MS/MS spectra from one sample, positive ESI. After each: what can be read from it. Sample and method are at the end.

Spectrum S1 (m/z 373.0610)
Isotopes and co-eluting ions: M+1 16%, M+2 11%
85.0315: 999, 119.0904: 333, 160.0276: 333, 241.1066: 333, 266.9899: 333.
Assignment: Ion formula C16H18KN2O4S+; adduct and structure open. This ion alone may not settle the call. RT = 2.6 min

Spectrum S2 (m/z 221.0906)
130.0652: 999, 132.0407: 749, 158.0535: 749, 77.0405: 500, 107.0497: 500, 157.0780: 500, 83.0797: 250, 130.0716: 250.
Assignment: Small ions: 130.0652 C9H8N+, 107.0497 C7H7O+. Commonly read as 130.0652 (indole methylene), though other structures fit. The spectrum may be mixed. RT = 2.6 min

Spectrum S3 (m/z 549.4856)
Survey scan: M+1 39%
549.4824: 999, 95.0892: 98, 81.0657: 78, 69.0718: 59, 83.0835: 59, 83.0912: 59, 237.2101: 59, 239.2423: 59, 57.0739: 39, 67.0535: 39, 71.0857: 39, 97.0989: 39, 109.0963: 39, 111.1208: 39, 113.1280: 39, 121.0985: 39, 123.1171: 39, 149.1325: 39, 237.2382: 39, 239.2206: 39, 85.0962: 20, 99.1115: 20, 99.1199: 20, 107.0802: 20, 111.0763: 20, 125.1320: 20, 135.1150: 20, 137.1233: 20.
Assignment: Ion formula probably C35H65O4+. A better scan would help confirm this. RT = 2.5 min

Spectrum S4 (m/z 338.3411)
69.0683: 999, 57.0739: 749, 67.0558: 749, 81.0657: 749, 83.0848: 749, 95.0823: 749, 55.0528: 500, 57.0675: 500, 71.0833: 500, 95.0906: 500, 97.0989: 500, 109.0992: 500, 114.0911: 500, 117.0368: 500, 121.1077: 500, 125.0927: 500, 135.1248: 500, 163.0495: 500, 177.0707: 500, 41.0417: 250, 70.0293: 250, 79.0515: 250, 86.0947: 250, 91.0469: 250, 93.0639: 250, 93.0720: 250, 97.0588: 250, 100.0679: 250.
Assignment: Ion formula C22H44NO+; adduct and structure open. Much of the strong signal is not assigned to this ion. RT = 2.5 min

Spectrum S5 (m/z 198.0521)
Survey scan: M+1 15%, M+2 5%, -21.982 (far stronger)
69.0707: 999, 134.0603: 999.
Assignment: Likely formula C10H9NO2 ([M+Na]+, ion C10H9NNaO2+). This ion alone may not settle the call. (p = 0.92). RT = 2.5 min

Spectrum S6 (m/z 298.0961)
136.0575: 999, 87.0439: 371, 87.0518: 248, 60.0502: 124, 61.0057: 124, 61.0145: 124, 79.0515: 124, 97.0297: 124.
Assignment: Ion formula C11H16N5O3S+; adduct and structure open. A better scan would help confirm this. Much of the strong signal is not assigned to this ion. RT = 2.5 min

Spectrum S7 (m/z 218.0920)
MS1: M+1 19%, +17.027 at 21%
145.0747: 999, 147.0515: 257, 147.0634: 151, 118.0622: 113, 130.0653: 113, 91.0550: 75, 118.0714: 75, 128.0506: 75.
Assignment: Ion formula probably C11H12N3O2+. The call may need more than this one scan. (p = 0.72). RT = 2.6 min

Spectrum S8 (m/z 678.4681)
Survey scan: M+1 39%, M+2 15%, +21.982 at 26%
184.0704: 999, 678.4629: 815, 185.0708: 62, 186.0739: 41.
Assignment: Ion formula C35H69NO9P+; adduct and structure open. RT = 2.6 min

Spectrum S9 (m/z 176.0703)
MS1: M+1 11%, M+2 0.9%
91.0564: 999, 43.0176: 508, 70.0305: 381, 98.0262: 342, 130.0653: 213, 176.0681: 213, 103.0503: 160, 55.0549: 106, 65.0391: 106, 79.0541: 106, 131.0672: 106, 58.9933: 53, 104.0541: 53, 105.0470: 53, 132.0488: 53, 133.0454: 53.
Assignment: Losses from the precursor: CH2O2 to 130.0653. Ion formula C10H10NO2+; adduct and structure open. May be an in-source fragment. Much of the strong signal is not assigned to this ion. RT = 2.6 min

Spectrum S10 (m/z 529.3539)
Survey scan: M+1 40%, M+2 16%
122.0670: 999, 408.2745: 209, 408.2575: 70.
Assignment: Ion formula probably C30H49N4O2S+. A better scan would help confirm this. Much of the strong signal is not assigned to this ion. RT = 2.6 min

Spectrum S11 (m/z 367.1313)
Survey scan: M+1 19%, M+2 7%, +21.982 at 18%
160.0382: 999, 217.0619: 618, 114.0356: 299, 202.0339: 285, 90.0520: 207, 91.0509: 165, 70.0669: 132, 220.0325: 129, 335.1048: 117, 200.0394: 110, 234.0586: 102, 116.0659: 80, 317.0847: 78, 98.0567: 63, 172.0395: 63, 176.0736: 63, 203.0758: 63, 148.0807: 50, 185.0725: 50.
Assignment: Losses from the precursor: CH4O to 335.1048. Tentatively COC(=O)C(NC(=O)Cc1ccccc1)C1NC(C(=O)O)C(C)(C)S1 or a related isomer (C17H22N2O5S, [M+H]+). (p = 0.51). RT = 2.5 min.
Candidates for C17H22N2O5S [M+H]+, with the chance of each: 0.29 COC(=O)C(NC(=O)Cc1ccccc1)C1NC(C(=O)O)C(C)(C)S1; 0.71 something else

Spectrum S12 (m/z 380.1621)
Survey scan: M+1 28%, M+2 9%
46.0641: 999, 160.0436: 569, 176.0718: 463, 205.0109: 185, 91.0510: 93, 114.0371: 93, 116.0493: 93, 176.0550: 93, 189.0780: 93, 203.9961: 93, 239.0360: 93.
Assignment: Small ions: 116.0493 C8H6N+, 46.0641 C2H8N+. RT = 2.6 min

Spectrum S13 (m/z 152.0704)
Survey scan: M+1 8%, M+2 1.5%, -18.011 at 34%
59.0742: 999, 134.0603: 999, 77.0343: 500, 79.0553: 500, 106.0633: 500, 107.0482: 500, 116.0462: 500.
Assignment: Losses from the precursor: H2O to 134.0603, CH3NO to 107.0482. Main product ions: 134.0603 C8H8NO+, 107.0482 C7H7O+, 79.0553 C6H7+. Ion formula C8H10NO2+; adduct and structure open. RT = 2.5 min

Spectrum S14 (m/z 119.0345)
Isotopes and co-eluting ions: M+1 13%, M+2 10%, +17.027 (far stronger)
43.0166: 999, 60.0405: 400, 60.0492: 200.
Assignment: Ion formula C5H3N4+; adduct and structure open. A better scan would help confirm this. RT = 2.6 min

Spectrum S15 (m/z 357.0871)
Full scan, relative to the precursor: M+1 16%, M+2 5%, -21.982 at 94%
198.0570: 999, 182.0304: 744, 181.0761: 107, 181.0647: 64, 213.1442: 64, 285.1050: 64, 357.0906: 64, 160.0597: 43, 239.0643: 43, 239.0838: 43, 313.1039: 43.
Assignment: Likely Penicillin G, CC1(C)SC2C(NC(=O)Cc3ccccc3)C(=O)N2C1C(=O)O or a close isomer (C16H18N2O4S, [M+Na]+). Class: Peptidomimetics. This ion alone may not settle the call. (p = 0.86). RT = 2.6 min

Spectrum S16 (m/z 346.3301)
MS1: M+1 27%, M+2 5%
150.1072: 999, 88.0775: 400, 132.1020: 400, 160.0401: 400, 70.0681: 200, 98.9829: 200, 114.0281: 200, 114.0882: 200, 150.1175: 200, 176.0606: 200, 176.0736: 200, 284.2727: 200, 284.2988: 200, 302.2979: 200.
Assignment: Ion formula probably C20H44NO3+. Much of the strong signal is not assigned to this ion. RT = 2.6 min

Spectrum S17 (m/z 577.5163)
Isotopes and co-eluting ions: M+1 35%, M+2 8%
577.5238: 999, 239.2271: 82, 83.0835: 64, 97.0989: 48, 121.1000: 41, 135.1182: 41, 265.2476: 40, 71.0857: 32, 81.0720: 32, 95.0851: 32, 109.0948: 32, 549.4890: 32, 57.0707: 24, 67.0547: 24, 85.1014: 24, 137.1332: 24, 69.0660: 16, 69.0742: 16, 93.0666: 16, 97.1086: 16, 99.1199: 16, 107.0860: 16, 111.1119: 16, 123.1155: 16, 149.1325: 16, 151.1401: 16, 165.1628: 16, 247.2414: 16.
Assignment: Small ions: 149.1325 C11H17+, 137.1332 C10H17+, 107.0860 C8H11+, 95.0851 C7H11+, 85.1014 C6H13+, 71.0857 C5H11+, 67.0547 C5H7+, 57.0707 C4H9+. RT = 2.5 min

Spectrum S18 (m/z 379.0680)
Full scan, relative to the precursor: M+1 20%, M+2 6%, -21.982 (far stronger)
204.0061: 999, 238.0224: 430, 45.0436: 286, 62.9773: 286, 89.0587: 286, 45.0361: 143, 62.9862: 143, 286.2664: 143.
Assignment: Small ions: 89.0587 C4H9O2+. Commonly read as 89.0587 (polyethylene glycol unit), though other structures fit. Ranked ion formulas (unconfirmed): C13H16N4NaO6S+ 0.16. RT = 2.6 min

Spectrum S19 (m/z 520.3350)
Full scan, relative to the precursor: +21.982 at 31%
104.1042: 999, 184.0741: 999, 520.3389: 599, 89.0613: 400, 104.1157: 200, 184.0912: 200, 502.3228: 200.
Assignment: Losses from the precursor: H2O to 502.3228. Ion formula C26H51NO7P+; adduct and structure open. A better scan would help confirm this. RT = 2.5 min

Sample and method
Source: Homo sapiens
Acquired on: ABI Sciex 6600 TripleTOF
Sample metadata: material: Cultured cells; strain: PLC/PRF/5 (PLC) hepatocellular carcinoma cell line; genotype: circLARP2 knockout; chromatography: HILIC; ACQUITY UPLC BEH Amide (100 x 2.1mm,1.7um)
Data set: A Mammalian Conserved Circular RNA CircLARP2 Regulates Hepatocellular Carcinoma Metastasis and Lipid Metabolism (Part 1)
